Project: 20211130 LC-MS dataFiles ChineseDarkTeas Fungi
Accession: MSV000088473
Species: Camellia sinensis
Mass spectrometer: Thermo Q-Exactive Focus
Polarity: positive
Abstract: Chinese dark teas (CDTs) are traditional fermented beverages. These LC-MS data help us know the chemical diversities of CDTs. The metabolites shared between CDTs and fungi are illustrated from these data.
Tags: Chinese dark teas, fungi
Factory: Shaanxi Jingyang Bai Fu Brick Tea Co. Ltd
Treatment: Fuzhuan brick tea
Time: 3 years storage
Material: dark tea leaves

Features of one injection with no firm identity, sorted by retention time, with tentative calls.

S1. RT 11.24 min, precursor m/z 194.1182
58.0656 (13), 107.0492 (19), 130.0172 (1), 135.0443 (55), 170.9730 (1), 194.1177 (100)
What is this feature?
C11H16NO2+; most likely C11H16NO2 as [M]+. No structure assigned.
Annotated peaks: m/z 194.1177 precursor | m/z 135.0443 C8H7O2+ (C3H9N lost) | m/z 107.0492 C7H7O+ (C4H9NO lost) | m/z 58.0656 C3H8N+ (C8H8O2 lost)
Structure candidates for C11H16NO2 [M]+, most likely first: (4-carboxyphenyl)methyl-trimethylazanium, C[N+](C)(C)Cc1ccc(C(=O)O)cc1 52% | (3-carboxyphenyl)methyl-trimethylazanium, C[N+](C)(C)Cc1cccc(C(=O)O)c1 6% | other 42%

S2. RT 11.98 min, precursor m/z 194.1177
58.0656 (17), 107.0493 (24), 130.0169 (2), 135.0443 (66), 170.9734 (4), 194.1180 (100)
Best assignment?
C11H16NO2+; most likely C11H16NO2 as [M]+. No structure assigned.
Annotated peaks: m/z 194.1180 precursor | m/z 135.0443 C8H7O2+ (C3H9N lost) | m/z 107.0493 C7H7O+ (C4H9NO lost) | m/z 58.0656 C3H8N+ (C8H8O2 lost)
Structure candidates for C11H16NO2 [M]+, most likely first: (4-carboxyphenyl)methyl-trimethylazanium, C[N+](C)(C)Cc1ccc(C(=O)O)cc1 52% | (3-carboxyphenyl)methyl-trimethylazanium, C[N+](C)(C)Cc1cccc(C(=O)O)c1 6% | other 42%

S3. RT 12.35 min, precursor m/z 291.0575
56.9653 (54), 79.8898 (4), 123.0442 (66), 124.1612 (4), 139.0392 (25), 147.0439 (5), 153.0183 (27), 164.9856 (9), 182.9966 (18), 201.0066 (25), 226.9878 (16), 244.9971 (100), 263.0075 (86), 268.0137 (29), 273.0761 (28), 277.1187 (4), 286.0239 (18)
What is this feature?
Low-mass fragments fit 139.0392 C7H7O3+, 123.0442 C7H7O2+.

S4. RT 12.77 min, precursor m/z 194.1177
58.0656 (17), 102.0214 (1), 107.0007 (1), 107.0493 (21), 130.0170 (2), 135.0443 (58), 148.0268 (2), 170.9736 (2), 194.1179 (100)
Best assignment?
C11H16NO2+; most likely C11H16NO2 as [M]+. No structure assigned.
Annotated peaks: m/z 194.1179 precursor | m/z 135.0443 C8H7O2+ (C3H9N lost) | m/z 107.0493 C7H7O+ (C4H9NO lost) | m/z 58.0656 C3H8N+ (C8H8O2 lost)
Structure candidates for C11H16NO2 [M]+, most likely first: (4-carboxyphenyl)methyl-trimethylazanium, C[N+](C)(C)Cc1ccc(C(=O)O)cc1 52% | (3-carboxyphenyl)methyl-trimethylazanium, C[N+](C)(C)Cc1cccc(C(=O)O)c1 6% | other 42%

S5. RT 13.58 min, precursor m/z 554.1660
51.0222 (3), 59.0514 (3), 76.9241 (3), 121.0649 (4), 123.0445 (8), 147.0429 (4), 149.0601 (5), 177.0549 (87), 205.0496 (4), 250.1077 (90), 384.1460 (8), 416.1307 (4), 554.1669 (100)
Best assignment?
[M+H]+ of C28H27NO11; best candidate, uncertain: Purines I-IV gallate, CCN1C(=O)CCC1c1c(O)cc(O)c2c1OC(c1ccc(O)c(O)c1)C(OC(=O)c1cc(O)c(O)c(O)c1)C2. Likely class: Flavonoids.
Annotated peaks: m/z 554.1669 precursor | m/z 384.1460 C21H22NO6+ (C7H6O5 lost) | m/z 250.1077 C13H16NO4+ | m/z 205.0496 C11H9O4+ | m/z 177.0549 C10H9O3+ | m/z 149.0601 C9H9O2+ | m/z 123.0445 C7H7O2+ | m/z 121.0649 C8H9O+
Structure candidates for C28H27NO11 [M+H]+, most likely first: Purines I-IV gallate, CCN1C(=O)CCC1c1c(O)cc(O)c2c1OC(c1ccc(O)c(O)c1)C(OC(=O)c1cc(O)c(O)c(O)c1)C2 61% | other 39%

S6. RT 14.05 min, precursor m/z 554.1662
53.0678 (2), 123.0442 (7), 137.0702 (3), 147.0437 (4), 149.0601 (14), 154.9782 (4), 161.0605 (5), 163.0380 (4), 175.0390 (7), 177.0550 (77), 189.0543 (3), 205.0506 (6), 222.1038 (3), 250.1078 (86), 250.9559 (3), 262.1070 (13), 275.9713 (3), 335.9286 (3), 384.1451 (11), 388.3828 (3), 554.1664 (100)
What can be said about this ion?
[M+H]+ of C28H27NO11; best candidate, uncertain: Purines I-IV gallate, CCN1C(=O)CCC1c1c(O)cc(O)c2c1OC(c1ccc(O)c(O)c1)C(OC(=O)c1cc(O)c(O)c(O)c1)C2.
Annotated peaks: m/z 554.1664 precursor | m/z 384.1451 C21H22NO6+ (C7H6O5 lost) | m/z 262.1070 C14H16NO4+ | m/z 250.1078 C13H16NO4+ | m/z 205.0506 C11H9O4+ | m/z 177.0550 C10H9O3+ | m/z 175.0390 C10H7O3+ | m/z 161.0605 C10H9O2+ | m/z 149.0601 C9H9O2+ | m/z 147.0437 C9H7O2+ | m/z 123.0442 C7H7O2+
Structure candidates for C28H27NO11 [M+H]+, most likely first: Purines I-IV gallate, CCN1C(=O)CCC1c1c(O)cc(O)c2c1OC(c1ccc(O)c(O)c1)C(OC(=O)c1cc(O)c(O)c(O)c1)C2 62% | other 38%

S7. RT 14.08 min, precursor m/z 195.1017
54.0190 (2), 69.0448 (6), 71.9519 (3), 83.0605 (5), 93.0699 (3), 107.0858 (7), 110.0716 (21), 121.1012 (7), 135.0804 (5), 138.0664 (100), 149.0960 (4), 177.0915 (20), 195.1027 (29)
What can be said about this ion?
Tentative composition C11H15O3+.

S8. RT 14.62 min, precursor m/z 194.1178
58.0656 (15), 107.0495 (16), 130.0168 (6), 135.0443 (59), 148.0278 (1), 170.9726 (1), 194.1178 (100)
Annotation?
C11H16NO2+; most likely C11H16NO2 as [M]+. No structure assigned.
Annotated peaks: m/z 194.1178 precursor | m/z 135.0443 C8H7O2+ (C3H9N lost) | m/z 107.0495 C7H7O+ (C4H9NO lost) | m/z 58.0656 C3H8N+ (C8H8O2 lost)
Structure candidates for C11H16NO2 [M]+, most likely first: (4-carboxyphenyl)methyl-trimethylazanium, C[N+](C)(C)Cc1ccc(C(=O)O)cc1 52% | (3-carboxyphenyl)methyl-trimethylazanium, C[N+](C)(C)Cc1cccc(C(=O)O)c1 6% | other 42%

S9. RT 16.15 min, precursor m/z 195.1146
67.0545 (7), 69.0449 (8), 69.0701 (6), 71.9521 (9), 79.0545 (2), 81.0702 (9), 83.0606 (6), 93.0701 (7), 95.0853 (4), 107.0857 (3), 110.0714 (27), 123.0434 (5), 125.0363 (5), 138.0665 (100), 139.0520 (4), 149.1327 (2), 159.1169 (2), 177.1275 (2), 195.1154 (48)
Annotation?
Tentative composition C8H20O3P+. This spectrum alone may not be enough to confirm it.

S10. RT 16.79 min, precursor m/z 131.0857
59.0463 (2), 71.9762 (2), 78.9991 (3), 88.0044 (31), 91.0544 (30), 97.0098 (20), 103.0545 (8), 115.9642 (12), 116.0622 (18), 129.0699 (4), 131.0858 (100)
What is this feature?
Tentative composition C10H11+.

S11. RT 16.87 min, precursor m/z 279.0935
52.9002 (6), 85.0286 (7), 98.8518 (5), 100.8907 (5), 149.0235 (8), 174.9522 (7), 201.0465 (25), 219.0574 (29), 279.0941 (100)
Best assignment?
Tentative composition C18H16OP+.

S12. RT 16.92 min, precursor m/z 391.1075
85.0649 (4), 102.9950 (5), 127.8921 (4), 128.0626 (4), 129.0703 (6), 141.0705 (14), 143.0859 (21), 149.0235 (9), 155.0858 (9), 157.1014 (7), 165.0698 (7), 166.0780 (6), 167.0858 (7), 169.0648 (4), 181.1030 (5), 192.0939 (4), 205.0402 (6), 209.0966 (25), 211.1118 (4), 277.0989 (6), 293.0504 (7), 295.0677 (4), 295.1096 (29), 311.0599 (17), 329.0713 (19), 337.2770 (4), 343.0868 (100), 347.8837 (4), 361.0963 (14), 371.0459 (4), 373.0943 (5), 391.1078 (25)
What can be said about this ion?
Mass differences fit CH2O to 361.0963. Formula candidates: C16H25O7P2+ (score 0.74, explains 93%). If right, neutral C16H24O7P2, [M+H]+. Under C16H25O7P2+: main product ions: 361.0963 C15H23O6P2+, 343.0868 C15H21O5P2+, 329.0713 C14H19O5P2+, 311.0599 C14H17O4P2+, 295.1096 C15H20O4P+, 293.0504 C14H15O3P2+, 277.0989 C15H18O3P+, 211.1118 C15H15O+, 209.0966 C15H13O+, 205.0402 C4H15O5P2+, 169.0648 C12H9O+, 167.0858 C13H11+, 165.0698 C13H9+, 157.1014 C12H13+, 155.0858 C12H11+, 149.0235 C8H5O3+, 143.0859 C11H11+, 141.0705 C11H9+, 129.0703 C10H9+.

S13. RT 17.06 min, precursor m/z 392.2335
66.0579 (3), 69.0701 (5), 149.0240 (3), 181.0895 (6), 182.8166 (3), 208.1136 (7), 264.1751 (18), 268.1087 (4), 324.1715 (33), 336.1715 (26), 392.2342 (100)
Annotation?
C24H30N3O2+; most likely C24H29N3O2 as [M+H]+. No structure assigned.
Annotated peaks: m/z 392.2342 precursor | m/z 336.1715 C20H22N3O2+ (C4H8 lost) | m/z 324.1715 C19H22N3O2+ (C5H8 lost) | m/z 268.1087 C15H14N3O2+ (C9H16 lost) | m/z 264.1751 C19H22N+ (C5H8N2O2 lost) | m/z 181.0895 C13H11N+• | m/z 69.0701 C5H9+
Structure candidates for C24H29N3O2 [M+H]+, most likely first: isoechinulin A, C=CC(C)(C)c1[nH]c2ccc(CC=C(C)C)cc2c1C=C1NC(=O)C(C)NC1=O 19% | Neoechinulin D, C=CC(C)(C)c1[nH]c2cc(CC=C(C)C)ccc2c1C=C1N=C(O)C(C)N=C1O 14% | variecolorin G, C=CC(C)(C)c1[nH]c2c(CC=C(C)C)cccc2c1C=C1N=C(O)C(C)N=C1O 3% | other 64%

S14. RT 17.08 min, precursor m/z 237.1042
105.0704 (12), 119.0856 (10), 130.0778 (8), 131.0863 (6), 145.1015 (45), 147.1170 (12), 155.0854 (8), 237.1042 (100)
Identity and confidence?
Low-mass fragments fit 147.1170 C11H15+, 145.1015 C11H13+, 119.0856 C9H11+, 105.0704 C8H9+. Formula candidates: C13H18O2P+ (score 0.19, explains 90%); C15H18K+ (score 0.11, explains 90%).

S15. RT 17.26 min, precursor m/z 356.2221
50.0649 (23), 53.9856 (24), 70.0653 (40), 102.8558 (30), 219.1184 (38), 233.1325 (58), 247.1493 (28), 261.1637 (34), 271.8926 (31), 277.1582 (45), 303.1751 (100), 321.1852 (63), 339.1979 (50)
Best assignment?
Tentative composition C22H30NO3+.
Annotated peaks: m/z 321.1852 C22H25O2+ (H2O + NH3 lost) | m/z 303.1751 C22H23O+ (2 H2O + NH3 lost) | m/z 277.1582 C20H21O+ (C2H9NO2 lost) | m/z 261.1637 C20H21+ (C2H9NO3 lost) | m/z 247.1493 C19H19+ (C3H11NO3 lost)

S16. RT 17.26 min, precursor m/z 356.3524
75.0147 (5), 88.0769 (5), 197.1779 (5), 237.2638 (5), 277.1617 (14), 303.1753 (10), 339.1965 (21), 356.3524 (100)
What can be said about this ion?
Tentative composition C22H46NO2+.
